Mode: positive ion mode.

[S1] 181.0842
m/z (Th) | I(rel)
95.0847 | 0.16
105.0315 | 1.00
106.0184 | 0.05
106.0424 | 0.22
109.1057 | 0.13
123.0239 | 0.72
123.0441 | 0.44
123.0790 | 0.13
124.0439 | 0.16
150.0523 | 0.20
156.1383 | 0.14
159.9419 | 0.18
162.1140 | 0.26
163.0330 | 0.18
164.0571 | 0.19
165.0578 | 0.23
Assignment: The ion is C10H13O3+. A better scan would help confirm this. Some main peaks are unassigned, so the spectrum may be mixed. RT = 209 s

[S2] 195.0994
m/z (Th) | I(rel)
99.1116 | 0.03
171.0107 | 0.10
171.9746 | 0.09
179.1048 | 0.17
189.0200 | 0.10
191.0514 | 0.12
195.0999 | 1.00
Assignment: Best ion formula, uncertain: C11H15O3+. A better scan would help confirm this. RT = 210 s

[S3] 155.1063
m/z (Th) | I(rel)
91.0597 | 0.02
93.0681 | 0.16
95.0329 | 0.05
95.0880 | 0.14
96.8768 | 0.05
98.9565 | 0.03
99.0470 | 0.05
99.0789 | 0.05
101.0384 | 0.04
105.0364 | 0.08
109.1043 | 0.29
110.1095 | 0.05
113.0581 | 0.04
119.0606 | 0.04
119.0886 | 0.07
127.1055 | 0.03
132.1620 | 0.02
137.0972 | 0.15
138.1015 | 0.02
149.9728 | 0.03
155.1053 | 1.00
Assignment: The ion is C9H15O2+. A better scan would help confirm this. RT = 212 s

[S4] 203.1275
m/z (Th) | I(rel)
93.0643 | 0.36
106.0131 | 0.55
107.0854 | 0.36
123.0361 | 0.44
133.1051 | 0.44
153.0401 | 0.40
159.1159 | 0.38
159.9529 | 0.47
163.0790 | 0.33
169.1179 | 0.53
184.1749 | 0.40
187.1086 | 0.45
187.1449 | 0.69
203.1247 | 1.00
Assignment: The ion is C10H19O4+. A better scan would help confirm this. RT = 212 s

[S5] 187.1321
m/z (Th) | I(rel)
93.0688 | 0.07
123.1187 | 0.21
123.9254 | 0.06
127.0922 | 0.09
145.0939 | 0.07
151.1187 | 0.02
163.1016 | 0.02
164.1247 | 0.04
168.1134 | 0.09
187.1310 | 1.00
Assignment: Best ion formula, uncertain: C10H19O3+. RT = 212 s.
Peaks:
  187.1310 C10H19O3+ (precursor)
  123.1187 C9H15+ loss of CH2O2 + H2O
  93.0688 C7H9+ loss of C3H10O3
Structure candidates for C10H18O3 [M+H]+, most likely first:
  0.27 Cyclobutyrol, CCC(C(=O)O)C1(O)CCCCC1
  0.73 something else

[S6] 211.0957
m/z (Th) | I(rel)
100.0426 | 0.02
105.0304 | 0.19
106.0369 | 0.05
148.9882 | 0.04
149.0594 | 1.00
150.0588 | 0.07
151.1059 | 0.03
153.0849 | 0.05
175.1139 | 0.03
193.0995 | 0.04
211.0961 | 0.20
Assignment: [M+H]+ of C11H14O4, probably 2-(2-Hydroxyethoxy)ethyl benzoate, O=C(OCCOCCO)c1ccccc1. Class: Benzene and substituted derivatives. A better scan would help confirm this. RT = 213 s.
Peaks:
  211.0961 C11H15O4+ (precursor)
  149.0594 C9H9O2+ (piece *CCOC(=O)c1ccccc1)
Structure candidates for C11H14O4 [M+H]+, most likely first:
  0.77 2-(2-Hydroxyethoxy)ethyl benzoate, O=C(OCCOCCO)c1ccccc1
  0.23 something else

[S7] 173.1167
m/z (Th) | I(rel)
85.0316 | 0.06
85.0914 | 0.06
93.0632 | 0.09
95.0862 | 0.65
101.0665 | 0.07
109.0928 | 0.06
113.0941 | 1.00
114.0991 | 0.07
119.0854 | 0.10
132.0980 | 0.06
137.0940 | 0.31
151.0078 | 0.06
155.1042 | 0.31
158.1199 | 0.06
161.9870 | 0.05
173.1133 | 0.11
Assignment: Best ion formula, uncertain: C9H17O3+. RT = 214 s

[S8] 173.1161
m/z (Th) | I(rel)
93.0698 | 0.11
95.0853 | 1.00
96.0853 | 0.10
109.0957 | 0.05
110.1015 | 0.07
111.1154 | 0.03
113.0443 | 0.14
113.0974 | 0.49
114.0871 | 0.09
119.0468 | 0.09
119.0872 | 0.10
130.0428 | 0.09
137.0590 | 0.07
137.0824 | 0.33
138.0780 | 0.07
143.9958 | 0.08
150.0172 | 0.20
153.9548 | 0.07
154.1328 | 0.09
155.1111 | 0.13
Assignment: Best ion formula, uncertain: C9H17O3+. RT = 214 s.
Peaks:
  119.0872 C9H11+ loss of 3 H2O
  113.0974 C7H13O+ loss of C2H4O2
  95.0853 C7H11+ loss of C2H6O3
  93.0698 C7H9+ loss of C2H8O3
Structure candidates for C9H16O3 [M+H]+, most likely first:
  0.11 [(2S,3S,4S)-2,3-dimethyloxan-4-yl] acetate, CC(=O)OC1CCOC(C)C1C
  0.04 7-methyl-3-oxooctanoic acid, CC(C)CCCC(=O)CC(=O)O
  0.85 something else

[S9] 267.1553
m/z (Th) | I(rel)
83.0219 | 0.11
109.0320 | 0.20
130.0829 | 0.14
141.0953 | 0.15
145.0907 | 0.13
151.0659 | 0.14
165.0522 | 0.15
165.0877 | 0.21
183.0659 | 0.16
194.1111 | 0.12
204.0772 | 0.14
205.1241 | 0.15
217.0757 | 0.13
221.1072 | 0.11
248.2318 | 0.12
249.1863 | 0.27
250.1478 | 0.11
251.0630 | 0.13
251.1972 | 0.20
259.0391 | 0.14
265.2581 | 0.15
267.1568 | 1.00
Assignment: Best ion formula, uncertain: C15H23O4+. A better scan would help confirm this. Some main peaks are unassigned, so the spectrum may be mixed. RT = 216 s

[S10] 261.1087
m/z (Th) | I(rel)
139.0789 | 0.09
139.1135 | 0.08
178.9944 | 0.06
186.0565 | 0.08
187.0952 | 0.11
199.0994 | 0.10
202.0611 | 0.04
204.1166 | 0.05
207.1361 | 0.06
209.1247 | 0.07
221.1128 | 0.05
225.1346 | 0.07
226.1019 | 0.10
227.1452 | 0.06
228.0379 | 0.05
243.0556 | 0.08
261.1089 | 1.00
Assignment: The ion is C13H18NaO4+. This ion alone may not settle the call. RT = 217 s

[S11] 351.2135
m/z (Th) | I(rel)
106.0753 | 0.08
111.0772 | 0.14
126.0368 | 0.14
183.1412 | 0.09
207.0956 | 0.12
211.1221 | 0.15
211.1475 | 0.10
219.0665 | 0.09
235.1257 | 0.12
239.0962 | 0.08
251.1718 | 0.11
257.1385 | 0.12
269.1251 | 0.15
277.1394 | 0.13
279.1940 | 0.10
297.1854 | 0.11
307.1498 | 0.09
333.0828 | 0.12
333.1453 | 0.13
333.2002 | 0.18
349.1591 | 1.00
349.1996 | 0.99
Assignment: Best ion formula, uncertain: C18H32NaO5+. A better scan would help confirm this. RT = 218 s

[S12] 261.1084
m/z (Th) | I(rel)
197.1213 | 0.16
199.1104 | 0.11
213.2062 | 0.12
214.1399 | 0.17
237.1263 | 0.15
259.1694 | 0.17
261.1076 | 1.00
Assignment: Best ion formula, uncertain: C13H18NaO4+. This ion alone may not settle the call. RT = 220 s

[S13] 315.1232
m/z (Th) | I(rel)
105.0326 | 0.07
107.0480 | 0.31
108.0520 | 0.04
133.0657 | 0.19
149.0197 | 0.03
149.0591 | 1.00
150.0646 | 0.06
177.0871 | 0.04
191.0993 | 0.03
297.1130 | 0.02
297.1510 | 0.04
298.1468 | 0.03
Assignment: [M+H]+ of C18H18O5, probably Diethylene glycol dibenzoate, O=C(OCCOCCOC(=O)c1ccccc1)c1ccccc1. Class: Benzene and substituted derivatives. RT = 221 s.
Peaks:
  149.0591 C9H9O2+ (piece *CCOC(=O)c1ccccc1)
  133.0657 C9H9O+
  107.0480 C7H7O+ (piece *C(=O)c1ccccc1)
  105.0326 C7H5O+ benzoyl
Structure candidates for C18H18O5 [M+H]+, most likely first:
  0.88 Diethylene glycol dibenzoate, O=C(OCCOCCOC(=O)c1ccccc1)c1ccccc1
  0.12 something else

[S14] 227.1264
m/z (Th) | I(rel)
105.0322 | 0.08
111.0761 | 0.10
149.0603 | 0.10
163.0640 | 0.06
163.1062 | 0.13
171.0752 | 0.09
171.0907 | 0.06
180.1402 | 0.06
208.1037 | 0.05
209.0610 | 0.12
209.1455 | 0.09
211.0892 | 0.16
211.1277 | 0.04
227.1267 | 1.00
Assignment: Best ion formula, uncertain: C12H19O4+. A better scan would help confirm this. RT = 221 s

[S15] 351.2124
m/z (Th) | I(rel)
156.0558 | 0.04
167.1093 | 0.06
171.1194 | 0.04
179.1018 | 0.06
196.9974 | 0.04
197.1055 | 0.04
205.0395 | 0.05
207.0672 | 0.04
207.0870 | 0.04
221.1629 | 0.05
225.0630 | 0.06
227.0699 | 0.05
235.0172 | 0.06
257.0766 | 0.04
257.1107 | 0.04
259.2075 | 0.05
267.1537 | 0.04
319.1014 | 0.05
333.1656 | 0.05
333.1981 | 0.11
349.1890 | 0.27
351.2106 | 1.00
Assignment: Best ion formula, uncertain: C18H32NaO5+. A better scan would help confirm this. RT = 221 s

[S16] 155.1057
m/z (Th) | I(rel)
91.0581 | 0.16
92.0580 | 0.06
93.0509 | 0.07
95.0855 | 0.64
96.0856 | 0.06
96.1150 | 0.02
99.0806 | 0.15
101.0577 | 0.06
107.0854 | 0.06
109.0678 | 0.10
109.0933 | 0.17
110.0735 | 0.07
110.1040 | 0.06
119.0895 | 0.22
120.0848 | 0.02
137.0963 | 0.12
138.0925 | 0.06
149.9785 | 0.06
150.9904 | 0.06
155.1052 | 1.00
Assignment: C9H15O2+; most likely C9H14O2 as [M+H]+. No structure assigned. RT = 223 s.
Peaks:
  155.1052 C9H15O2+ (precursor)
  137.0963 C9H13O+ loss of H2O
  107.0854 C8H11+ loss of CH4O2
  99.0806 C6H11O+ loss of C3H4O
  95.0855 C7H11+ loss of C2H4O2
Structure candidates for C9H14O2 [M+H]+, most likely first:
  0.16 Godecke, O=C1CC2(CCCCC2)CO1
  0.13 Octahydrocoumarin, trans-(-)-, O=C1CCC2CCCCC2O1
  0.71 something else

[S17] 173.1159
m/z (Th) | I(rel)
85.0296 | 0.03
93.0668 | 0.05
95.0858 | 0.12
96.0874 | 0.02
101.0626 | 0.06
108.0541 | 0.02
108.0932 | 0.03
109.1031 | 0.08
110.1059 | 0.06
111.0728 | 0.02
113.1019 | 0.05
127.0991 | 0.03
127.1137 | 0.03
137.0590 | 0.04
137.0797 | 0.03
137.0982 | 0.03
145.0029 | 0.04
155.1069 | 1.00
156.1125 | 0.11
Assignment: C9H17O3+; most likely C9H16O3 as [M+H]+. No structure assigned. A better scan would help confirm this. RT = 223 s.
Peaks:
  155.1069 C9H15O2+ loss of H2O
  95.0858 C7H11+ loss of C2H6O3
Structure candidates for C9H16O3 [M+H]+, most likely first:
  0.20 Hexacyclonate, O=C(O)CC1(CO)CCCCC1
  0.07 6-(2-hydroxybutyl)oxan-2-one, CCC(O)CC1CCCC(=O)O1
  0.07 FA 9:1+1O, O=CCCCCCCCC(=O)O
  0.06 8-oxo-nonanoic acid, CC(=O)CCCCCCC(=O)O
  0.60 something else

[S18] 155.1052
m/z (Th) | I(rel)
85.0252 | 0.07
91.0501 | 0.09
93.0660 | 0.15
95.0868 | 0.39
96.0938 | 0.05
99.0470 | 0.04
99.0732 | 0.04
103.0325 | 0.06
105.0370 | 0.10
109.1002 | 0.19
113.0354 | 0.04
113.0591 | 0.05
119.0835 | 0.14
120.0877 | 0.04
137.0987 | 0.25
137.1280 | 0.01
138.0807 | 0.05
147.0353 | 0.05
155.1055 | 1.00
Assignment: The ion is C9H15O2+. A better scan would help confirm this. RT = 224 s

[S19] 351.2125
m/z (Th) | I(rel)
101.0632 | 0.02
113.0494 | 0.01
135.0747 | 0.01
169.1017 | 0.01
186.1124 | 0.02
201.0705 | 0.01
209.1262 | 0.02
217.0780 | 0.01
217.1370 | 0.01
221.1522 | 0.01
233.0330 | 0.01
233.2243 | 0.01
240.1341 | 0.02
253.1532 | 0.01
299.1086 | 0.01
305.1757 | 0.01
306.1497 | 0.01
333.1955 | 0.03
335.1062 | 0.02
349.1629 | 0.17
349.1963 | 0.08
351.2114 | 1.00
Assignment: Best ion formula, uncertain: C18H32NaO5+. A better scan would help confirm this. RT = 224 s

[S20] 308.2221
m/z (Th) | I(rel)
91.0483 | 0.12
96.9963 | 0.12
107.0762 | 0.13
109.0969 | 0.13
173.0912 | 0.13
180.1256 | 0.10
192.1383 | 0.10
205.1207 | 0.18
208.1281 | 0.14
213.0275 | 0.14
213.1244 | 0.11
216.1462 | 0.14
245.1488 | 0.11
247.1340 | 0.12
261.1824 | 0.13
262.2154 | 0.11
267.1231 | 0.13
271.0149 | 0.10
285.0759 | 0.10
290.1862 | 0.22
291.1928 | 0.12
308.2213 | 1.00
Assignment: Best ion formula, uncertain: C18H30NO3+. RT = 225 s

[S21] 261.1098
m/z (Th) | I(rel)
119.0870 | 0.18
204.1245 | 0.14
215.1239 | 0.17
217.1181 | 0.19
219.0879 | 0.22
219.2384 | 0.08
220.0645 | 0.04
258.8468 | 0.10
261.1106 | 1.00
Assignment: Best ion formula, uncertain: C13H18NaO4+. This ion alone may not settle the call. RT = 226 s

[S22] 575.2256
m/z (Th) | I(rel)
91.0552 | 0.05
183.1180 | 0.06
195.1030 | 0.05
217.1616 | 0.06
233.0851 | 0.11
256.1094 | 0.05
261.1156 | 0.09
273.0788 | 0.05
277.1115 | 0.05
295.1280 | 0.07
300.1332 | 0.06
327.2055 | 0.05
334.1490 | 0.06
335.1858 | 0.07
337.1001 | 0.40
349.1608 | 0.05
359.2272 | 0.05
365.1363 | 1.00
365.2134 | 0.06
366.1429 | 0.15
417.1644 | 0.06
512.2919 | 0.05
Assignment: C31H36NaO9+; most likely C31H36O9 as [M+Na]+. No structure assigned. A better scan would help confirm this. RT = 227 s.
Peaks:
  417.1644 C24H26NaO5+
  295.1280 C17H20NaO3+
  273.0788 C15H13O5+
  195.1030 C11H15O3+
  183.1180 C14H15+
  91.0552 C7H7+

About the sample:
Source given for the study: environmental samples
MS platform: maXis
Study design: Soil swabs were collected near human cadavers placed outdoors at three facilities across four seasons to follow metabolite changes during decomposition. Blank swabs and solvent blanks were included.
Setting: temperate forest facility
Method: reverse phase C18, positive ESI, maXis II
Treatment: cadaver decomposition
Material: soil swab near human cadaver
Project: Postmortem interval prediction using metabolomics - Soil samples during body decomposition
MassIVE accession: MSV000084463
